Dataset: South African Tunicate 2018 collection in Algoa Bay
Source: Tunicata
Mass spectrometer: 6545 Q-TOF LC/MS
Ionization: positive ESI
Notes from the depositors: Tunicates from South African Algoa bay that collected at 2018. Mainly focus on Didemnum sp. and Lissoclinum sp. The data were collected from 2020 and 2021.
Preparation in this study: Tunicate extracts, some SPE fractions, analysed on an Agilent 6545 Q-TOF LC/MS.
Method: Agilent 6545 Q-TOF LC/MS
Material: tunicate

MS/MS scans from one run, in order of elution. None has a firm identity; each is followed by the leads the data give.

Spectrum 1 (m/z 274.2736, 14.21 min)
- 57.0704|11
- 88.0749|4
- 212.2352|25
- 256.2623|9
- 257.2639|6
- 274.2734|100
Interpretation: Ion formula C16H36NO2+; adduct and structure open.

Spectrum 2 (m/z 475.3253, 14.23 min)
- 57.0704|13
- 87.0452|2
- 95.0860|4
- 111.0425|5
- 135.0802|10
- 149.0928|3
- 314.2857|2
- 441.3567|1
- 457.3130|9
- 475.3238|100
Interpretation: Losses from the precursor: H2O to 457.3130. Small ions: 95.0860 C7H11+, 57.0704 C4H9+. Formula candidates: C24H44N4NaO4+ 0.22. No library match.

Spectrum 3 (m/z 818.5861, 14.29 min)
- 55.0551|3
- 57.0710|7
- 58.0645|6 (C3H8N+)
- 60.0814|11 (C3H10N+)
- 69.0694|7 (C5H9+)
- 71.0720|10
- 79.0532|6 (C6H7+)
- 83.0852|4
- 86.0965|27 (C5H12N+)
- 124.9977|10
- 184.0732|100
- 185.0759|20
- 284.2621|4
Interpretation: Tentatively the lipid PC 36:2;O2 (C44H84NO10P, [M+H]+).

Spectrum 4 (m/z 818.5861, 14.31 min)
- 57.0705|7 (C4H9+)
- 60.0811|12 (C3H10N+)
- 86.0961|25 (C5H12N+)
- 89.0598|3
- 104.1050|4
- 119.0853|6 (C9H11+)
- 125.0001|11 (C2H6O4P+)
- 146.9793|7
- 160.9950|5
- 184.0733|100
- 185.0758|6
Interpretation: Tentatively the lipid PC 36:2;O2 (C44H84NO10P, [M+H]+).

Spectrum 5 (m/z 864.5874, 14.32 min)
- 57.0699|4
- 86.0968|15 (C5H12N+)
- 184.0735|100
- 185.0752|10
- 682.5412|3
- 683.5305|5
- 684.5491|8
Interpretation: Tentative composition C45H89KNNaO8P+. This ion alone may not settle the call.

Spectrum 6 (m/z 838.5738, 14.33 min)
- 57.0318|3
- 57.0698|20 (C4H9+)
- 60.0445|5 (C2H6NO+)
- 60.0808|8 (C3H10N+)
- 72.0883|8
- 75.0455|8
- 86.0965|55 (C5H12N+)
- 98.0955|4 (C6H12N+)
- 125.0009|3
- 146.9793|10
- 162.9541|4
- 168.0770|5
- 173.1325|5 (C13H17+)
- 181.0244|4
- 184.0727|100
- 185.0779|4
- 186.0775|11
- 289.8748|7
- 654.5099|3
- 655.5230|5
- 656.5196|11
- 657.5037|16
- 658.4321|3
- 658.5147|5 (C37H73NO6P+)
Interpretation: Tentatively the lipid PC 42:9 (C50H82NO8P, [M+H-H2O]+).

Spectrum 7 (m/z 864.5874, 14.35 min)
- 113.1328|5 (C8H17+)
- 184.0733|100
- 185.0754|12
- 668.5657|4
- 681.5370|5
- 772.4777|7
- 796.6137|4
- 800.5103|6
- 807.5187|8
- 808.5452|8
- 809.5495|4 (C44H83KO8P+ (loss of CH6NNa))
- 812.5892|6
- 815.3969|4
- 822.5944|3
- 827.0217|6
- 828.5553|5
- 829.5378|4
- 829.6336|3
- 834.5781|3
- 848.5610|4
- 864.5900|55 (precursor)
Interpretation: Tentative composition C45H89KNNaO8P+. This ion alone may not settle the call.

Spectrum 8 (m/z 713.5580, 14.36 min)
- 58.0650|4 (C3H8N+)
- 60.0805|20 (C3H10N+)
- 69.0685|5
- 70.0637|6
- 71.0876|8
- 86.0960|49 (C5H12N+)
- 87.0984|6
- 95.0860|6 (C7H11+)
- 98.9835|12 (H4O4P+)
- 104.1045|7
- 124.9982|23 (C4HN2O3+)
- 126.0009|5
- 129.0527|5
- 184.0730|100
- 185.0765|14
- 283.2657|6
- 648.4371|4
Interpretation: Tentative composition C40H78N2O6P+.

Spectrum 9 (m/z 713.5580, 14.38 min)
- 55.0537|3
- 60.0802|5 (C3H10N+)
- 71.0846|4 (C5H11+)
- 86.0966|46 (C5H12N+)
- 95.0847|6 (C7H11+)
- 103.0571|3
- 104.1062|4 (C5H14NO+)
- 111.1173|4
- 124.9997|46 (C2H6O4P+)
- 167.0645|4
- 184.0729|100
- 185.0757|10
Interpretation: Tentative composition C40H78N2O6P+.

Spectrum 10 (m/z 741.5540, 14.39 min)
- 60.0813|9 (C3H10N+)
- 69.0690|5 (C5H9+)
- 86.0965|41 (C5H12N+)
- 107.0846|3
- 120.9653|6
- 124.9990|19
- 184.0727|100
- 185.0774|6
Interpretation: Tentative composition C39H79N2NaO7P+.

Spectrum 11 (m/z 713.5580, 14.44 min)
- 60.0803|16 (C3H10N+)
- 71.0728|6
- 86.0958|56 (C5H12N+)
- 87.0993|11
- 98.9841|4 (H4O4P+)
- 104.1080|3
- 123.1167|3
- 124.9992|33 (C2H6O4P+)
- 150.0655|3
- 184.0733|100
- 185.0765|8
- 186.0781|7
Interpretation: Tentative composition C40H78N2O6P+.

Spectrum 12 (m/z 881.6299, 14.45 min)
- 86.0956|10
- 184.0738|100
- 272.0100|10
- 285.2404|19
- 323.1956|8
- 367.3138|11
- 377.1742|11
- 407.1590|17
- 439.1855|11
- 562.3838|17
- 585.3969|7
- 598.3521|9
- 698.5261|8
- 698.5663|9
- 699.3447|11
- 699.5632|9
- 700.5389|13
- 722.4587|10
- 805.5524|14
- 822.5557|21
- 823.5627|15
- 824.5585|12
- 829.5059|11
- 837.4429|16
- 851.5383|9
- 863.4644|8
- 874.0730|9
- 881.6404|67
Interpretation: Losses from the precursor: C3H9N to 822.5557. Small ions: 86.0956 C5H12N+. No formula scored well. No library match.

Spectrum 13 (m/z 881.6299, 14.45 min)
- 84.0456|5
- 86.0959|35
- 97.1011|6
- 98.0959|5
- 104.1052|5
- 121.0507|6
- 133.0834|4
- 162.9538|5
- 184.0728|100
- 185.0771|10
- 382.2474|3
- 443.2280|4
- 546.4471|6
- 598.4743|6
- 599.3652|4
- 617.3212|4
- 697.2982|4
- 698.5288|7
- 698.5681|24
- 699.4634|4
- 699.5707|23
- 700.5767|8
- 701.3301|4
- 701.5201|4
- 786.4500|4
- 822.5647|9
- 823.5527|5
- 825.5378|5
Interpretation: Small ions: 98.0959 C6H12N+, 97.1011 C7H13+, 86.0959 C5H12N+. No formula scored well. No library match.

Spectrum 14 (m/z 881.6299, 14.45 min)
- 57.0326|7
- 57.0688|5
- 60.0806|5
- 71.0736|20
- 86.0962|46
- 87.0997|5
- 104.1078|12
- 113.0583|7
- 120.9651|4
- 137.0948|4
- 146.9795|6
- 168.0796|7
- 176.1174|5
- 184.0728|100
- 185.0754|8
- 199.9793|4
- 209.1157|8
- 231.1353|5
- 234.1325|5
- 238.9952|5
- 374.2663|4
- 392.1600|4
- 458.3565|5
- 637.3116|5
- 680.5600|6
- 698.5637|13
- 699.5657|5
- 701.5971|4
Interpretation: Small ions: 104.1078 C5H14NO+, 86.0962 C5H12N+, 60.0806 C3H10N+, 57.0326 C3H5O+. No formula scored well. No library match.

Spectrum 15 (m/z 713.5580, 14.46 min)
- 55.0532|4
- 60.0815|8 (C3H10N+)
- 86.0963|53 (C5H12N+)
- 87.0983|5
- 104.1053|6
- 124.9995|23 (C2H6O4P+)
- 166.0643|7 (C12H8N+)
- 184.0732|100
- 185.0775|3
Interpretation: Tentative composition C40H78N2O6P+.

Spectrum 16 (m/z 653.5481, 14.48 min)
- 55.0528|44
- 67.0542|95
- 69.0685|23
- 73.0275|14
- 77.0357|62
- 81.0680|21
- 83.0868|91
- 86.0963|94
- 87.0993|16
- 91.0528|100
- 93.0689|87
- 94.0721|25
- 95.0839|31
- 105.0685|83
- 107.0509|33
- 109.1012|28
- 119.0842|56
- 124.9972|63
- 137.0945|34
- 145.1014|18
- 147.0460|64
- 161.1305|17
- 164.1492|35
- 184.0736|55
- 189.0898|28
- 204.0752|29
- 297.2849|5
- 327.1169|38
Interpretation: Small ions: 145.1014 C11H13+, 109.1012 C8H13+, 86.0963 C5H12N+, 73.0275 C3H5O2+, 67.0542 C5H7+. No formula scored well. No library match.

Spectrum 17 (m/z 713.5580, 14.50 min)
- 57.0688|3
- 60.0810|14 (C3H10N+)
- 71.0725|4
- 86.0961|49 (C5H12N+)
- 87.0981|4
- 124.9992|18 (C2H6O4P+)
- 184.0730|100
Interpretation: Tentative composition C40H78N2O6P+.

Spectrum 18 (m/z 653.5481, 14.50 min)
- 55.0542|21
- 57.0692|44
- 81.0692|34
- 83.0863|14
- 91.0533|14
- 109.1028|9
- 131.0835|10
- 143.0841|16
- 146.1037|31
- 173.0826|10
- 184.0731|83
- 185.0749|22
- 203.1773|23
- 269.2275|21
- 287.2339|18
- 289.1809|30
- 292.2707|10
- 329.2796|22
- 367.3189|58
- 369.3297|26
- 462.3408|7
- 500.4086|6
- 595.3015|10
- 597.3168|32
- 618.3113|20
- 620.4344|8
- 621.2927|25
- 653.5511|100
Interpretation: Small ions: 91.0533 C7H7+, 83.0863 C6H11+, 81.0692 C6H9+, 57.0692 C4H9+, 55.0542 C4H7+. Often a marker: 91.0533 (benzyl or tropylium); isomers are possible. No formula scored well. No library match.

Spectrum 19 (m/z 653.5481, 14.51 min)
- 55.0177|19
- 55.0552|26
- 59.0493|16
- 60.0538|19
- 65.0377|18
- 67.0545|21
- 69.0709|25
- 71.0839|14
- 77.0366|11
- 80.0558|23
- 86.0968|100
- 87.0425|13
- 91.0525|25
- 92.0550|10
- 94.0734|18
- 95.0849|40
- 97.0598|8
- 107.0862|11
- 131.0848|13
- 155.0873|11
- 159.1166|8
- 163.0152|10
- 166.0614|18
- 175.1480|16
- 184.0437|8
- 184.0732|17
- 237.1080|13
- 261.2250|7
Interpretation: Small ions: 159.1166 C12H15+, 131.0848 C10H11+, 107.0862 C8H11+, 95.0849 C7H11+, 86.0968 C5H12N+, 67.0545 C5H7+, 65.0377 C5H5+, 59.0493 C3H7O+, 55.0177 C3H3O+. No formula scored well. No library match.
